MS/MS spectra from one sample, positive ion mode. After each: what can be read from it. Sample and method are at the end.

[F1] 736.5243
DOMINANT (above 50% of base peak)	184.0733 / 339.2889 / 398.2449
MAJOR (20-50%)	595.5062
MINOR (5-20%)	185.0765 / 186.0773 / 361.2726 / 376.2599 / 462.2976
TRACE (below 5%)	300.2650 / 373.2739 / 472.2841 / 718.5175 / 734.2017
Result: Tentative composition C42H75NO7P+. Likely class: Glycerophospholipids. Retention 6.5 min.
Peak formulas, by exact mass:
184.0733 = C5H15NO4P+
339.2889 = C21H39O3+
361.2726 = C23H37O3+
376.2599 = C19H39NO4P+
398.2449 = C21H37NO4P+
462.2976 = C23H45NO6P+

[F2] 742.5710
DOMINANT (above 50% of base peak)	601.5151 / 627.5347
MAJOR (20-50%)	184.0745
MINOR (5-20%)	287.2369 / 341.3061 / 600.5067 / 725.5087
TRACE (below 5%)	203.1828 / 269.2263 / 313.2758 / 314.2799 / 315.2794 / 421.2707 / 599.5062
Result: Candidate ion formulas, none certain: C42H81NO7P+ (score 0.65, explains 89%). Top candidate: [M+H]+ of C42H80NO7P. Under C42H81NO7P+: main product ions: 627.5347 C41H71O4+, 421.2707 C21H42O6P+, 341.3061 C21H41O3+, 287.2369 C20H31O+, 184.0745 C5H15NO4P+. Retention 6.3 min.

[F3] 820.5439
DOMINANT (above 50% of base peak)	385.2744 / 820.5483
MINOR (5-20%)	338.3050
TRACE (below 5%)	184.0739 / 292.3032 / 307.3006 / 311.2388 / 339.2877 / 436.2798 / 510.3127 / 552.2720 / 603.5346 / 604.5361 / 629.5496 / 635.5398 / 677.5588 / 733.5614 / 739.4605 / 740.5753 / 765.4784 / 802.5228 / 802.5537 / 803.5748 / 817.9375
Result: Tentatively the lipid PS O-40:7 (C46H78NO9P, [M+H]+). Retention 6.0 min.
Peak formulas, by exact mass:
184.0739 = C5H15NO4P+
338.3050 = C21H40NO2+
603.5346 = C39H71O4+
629.5496 = C41H73O4+
820.5483 = C46H79NO9P+ precursor

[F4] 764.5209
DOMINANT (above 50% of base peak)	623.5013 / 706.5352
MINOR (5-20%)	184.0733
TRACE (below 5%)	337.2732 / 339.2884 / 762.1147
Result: Composition C43H75NO8P+; not identified further. Retention 6.0 min.

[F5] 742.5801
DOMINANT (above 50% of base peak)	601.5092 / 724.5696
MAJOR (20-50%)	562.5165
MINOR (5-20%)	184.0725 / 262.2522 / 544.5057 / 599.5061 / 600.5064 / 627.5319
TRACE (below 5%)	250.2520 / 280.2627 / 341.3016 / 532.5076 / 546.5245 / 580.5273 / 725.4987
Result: Composition C42H80NO9+; not identified further. Likely class: Sphingolipids. Retention 6.1 min.
Peak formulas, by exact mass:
262.2522 = C18H32N+
562.5165 = C36H68NO3+
599.5061 = C39H67O4+
627.5319 = C41H71O4+
724.5696 = C42H78NO8+ (H2O lost)

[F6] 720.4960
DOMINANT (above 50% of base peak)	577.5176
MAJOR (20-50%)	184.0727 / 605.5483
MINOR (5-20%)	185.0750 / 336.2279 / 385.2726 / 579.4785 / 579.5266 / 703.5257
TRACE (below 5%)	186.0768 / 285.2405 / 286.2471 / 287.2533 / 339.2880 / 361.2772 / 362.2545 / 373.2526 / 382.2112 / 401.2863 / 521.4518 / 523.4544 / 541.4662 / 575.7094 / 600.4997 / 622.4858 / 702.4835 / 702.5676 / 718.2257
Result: Composition C41H71NO7P+; not identified further. Likely class: Glycerophospholipids. A better scan would help confirm this. Retention 6.0 min.
Peak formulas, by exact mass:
184.0727 = C5H15NO4P+
336.2279 = C16H35NO4P+
523.4544 = C36H59O2+
577.5176 = C37H69O4+
579.4785 = C39H63O3+

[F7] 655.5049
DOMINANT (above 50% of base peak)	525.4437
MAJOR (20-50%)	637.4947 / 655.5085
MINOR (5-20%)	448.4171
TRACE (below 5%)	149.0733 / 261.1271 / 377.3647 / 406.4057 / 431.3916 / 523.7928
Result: Tentative composition C37H71N2O5S+. Retention 6.5 min.
Peak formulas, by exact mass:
448.4171 = C29H54NO2+
637.4947 = C37H69N2O4S+ (H2O lost)
655.5085 = C37H71N2O5S+ precursor

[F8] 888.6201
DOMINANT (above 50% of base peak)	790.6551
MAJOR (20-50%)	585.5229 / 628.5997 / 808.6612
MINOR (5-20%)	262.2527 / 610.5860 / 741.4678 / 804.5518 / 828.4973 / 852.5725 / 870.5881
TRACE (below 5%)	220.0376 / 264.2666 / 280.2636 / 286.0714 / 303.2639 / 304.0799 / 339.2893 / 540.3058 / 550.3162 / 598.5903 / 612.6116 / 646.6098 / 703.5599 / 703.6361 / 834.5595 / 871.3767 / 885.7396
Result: Tentatively the lipid SHexCer 42:3;O2 (C48H89NO11S, [M+H]+). Retention 6.3 min.
Peak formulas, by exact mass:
262.2527 = C18H32N+
585.5229 = C39H69O3+
790.6551 = C48H88NO7+ (H2O4S lost)
870.5881 = C48H86O11S+•

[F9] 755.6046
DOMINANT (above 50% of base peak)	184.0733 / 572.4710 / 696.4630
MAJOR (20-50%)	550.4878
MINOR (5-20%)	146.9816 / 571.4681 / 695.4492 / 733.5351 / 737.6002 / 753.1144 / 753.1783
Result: Composition C43H84N2O6P+; not identified further. Likely class: Sphingolipids. Retention 6.2 min.
Peak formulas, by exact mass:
184.0733 = C5H15NO4P+
737.6002 = C43H82N2O5P+ (H2O lost)

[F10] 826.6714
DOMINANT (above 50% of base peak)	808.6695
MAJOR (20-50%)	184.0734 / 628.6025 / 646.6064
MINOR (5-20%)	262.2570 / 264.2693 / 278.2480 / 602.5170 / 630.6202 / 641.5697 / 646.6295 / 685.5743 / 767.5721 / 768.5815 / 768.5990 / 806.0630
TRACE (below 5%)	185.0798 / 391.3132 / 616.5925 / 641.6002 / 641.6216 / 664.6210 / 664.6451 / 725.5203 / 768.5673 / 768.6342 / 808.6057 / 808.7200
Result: Likely formula C48H91NO9 ([M+H]+, ion C48H92NO9+). Likely class: Sphingolipids. Retention 6.6 min.
Peak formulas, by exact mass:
184.0734 = C9H12O4+•
264.2693 = C18H34N+
278.2480 = C18H32NO+
628.6025 = C42H78NO2+
630.6202 = C42H80NO2+
641.5697 = C39H77O6+
646.6064 = C46H78O+•
646.6295 = C46H80N+
664.6210 = C42H82NO4+
768.5990 = C44H82NO9+ (C4H10 lost)
808.6695 = C48H90NO8+ (H2O lost)

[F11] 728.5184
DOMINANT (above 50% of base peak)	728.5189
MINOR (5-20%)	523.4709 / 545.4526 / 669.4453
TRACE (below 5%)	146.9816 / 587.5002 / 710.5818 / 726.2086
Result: Likely formula C38H76NO8P ([M+Na]+, ion C38H76NNaO8P+). Likely class: Glycerophospholipids. Retention 6.1 min.
Peak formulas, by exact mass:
146.9816 = C2H5NaO4P+
587.5002 = C36H68NaO4+
669.4453 = C35H67NaO8P+ (C3H9N lost)
728.5189 = C38H76NNaO8P+ precursor

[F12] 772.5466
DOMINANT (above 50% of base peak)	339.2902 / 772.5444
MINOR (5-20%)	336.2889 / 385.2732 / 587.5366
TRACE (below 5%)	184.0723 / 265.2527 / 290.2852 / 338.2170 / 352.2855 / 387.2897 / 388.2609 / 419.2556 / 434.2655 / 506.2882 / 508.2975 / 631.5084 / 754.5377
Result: Tentatively the lipid PS O-36:3 (C42H78NO9P, [M+H]+). Retention 6.1 min.
Peak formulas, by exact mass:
336.2889 = C21H38NO2+
339.2902 = C21H39O3+
388.2609 = C20H39NO4P+
434.2655 = C21H41NO6P+
506.2882 = C24H45NO8P+
587.5366 = C39H71O3+
631.5084 = C36H72O6P+
772.5444 = C42H79NO9P+ precursor

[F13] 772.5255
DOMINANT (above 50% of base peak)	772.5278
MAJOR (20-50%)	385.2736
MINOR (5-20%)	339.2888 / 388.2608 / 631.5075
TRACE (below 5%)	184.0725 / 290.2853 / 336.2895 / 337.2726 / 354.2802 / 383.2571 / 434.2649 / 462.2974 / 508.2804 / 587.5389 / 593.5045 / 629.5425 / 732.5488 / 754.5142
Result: Likely the lipid PE O-40:9 (C45H74NO7P, [M+H]+). Retention 6.3 min.
Peak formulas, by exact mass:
339.2888 = C21H39O3+
388.2608 = C20H39NO4P+
508.2804 = C27H43NO6P+
772.5278 = C45H75NO7P+ precursor

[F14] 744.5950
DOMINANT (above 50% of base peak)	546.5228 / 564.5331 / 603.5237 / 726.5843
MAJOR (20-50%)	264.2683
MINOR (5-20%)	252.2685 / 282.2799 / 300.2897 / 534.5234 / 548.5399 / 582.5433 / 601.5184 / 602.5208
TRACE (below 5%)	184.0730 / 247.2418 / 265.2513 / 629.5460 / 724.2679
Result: Tentatively the lipid HexCer 36:1;O3 (C42H81NO9, [M+H]+). Retention 6.5 min.
Peak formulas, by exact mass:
252.2685 = C17H34N+
264.2683 = C18H34N+
282.2799 = C18H36NO+
300.2897 = C18H38NO2+
534.5234 = C35H68NO2+
546.5228 = C36H68NO2+
548.5399 = C36H70NO2+
564.5331 = C36H70NO3+
582.5433 = C36H72NO4+
601.5184 = C39H69O4+
603.5237 = C35H71O7+
726.5843 = C42H80NO8+ (H2O lost)

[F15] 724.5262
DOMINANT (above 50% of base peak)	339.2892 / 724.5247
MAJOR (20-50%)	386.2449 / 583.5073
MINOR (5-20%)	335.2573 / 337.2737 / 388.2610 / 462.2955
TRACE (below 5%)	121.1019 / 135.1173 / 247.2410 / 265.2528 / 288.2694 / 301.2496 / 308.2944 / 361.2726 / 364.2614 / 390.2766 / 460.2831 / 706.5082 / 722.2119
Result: Tentatively the lipid PE O-36:5 (C41H74NO7P, [M+H]+). Retention 6.5 min.
Peak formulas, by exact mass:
335.2573 = C21H35O3+
337.2737 = C21H37O3+
339.2892 = C21H39O3+
386.2449 = C20H37NO4P+
388.2610 = C20H39NO4P+
390.2766 = C20H41NO4P+
462.2955 = C23H45NO6P+
583.5073 = C39H67O3+
724.5247 = C41H75NO7P+ precursor

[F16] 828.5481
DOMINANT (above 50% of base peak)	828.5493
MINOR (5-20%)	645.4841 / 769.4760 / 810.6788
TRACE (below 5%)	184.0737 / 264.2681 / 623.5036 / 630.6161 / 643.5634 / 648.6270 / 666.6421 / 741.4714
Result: Likely formula C46H80NO8P ([M+Na]+, ion C46H80NNaO8P+). Likely class: Glycerophospholipids. Retention 6.2 min.
Peak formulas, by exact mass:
769.4760 = C43H71NaO8P+ (C3H9N lost)
828.5493 = C46H80NNaO8P+ precursor

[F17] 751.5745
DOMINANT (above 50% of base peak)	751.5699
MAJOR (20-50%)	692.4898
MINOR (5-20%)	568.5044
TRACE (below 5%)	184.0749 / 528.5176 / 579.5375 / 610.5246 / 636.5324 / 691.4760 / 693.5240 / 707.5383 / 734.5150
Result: Composition C41H81N2NaO6P+; not identified further. Retention 6.1 min.

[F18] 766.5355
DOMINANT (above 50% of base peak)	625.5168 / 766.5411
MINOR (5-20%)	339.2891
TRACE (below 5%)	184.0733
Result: Composition C43H77NO8P+; not identified further. Retention 6.5 min.

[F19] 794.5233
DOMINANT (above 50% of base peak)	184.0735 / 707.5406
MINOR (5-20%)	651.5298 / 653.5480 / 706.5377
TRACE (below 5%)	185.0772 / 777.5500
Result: Tentatively the lipid PS O-36:3 (C42H78NO9P, [M+Na]+). This ion alone may not settle the call. Retention 6.1 min.

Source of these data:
Organism: Mus musculus
Study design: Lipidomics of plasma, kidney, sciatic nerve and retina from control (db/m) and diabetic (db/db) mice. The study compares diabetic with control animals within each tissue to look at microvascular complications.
Enos background: +/+
Genotype: db/db
Material: sciatic nerve
Health: diabetic
Project: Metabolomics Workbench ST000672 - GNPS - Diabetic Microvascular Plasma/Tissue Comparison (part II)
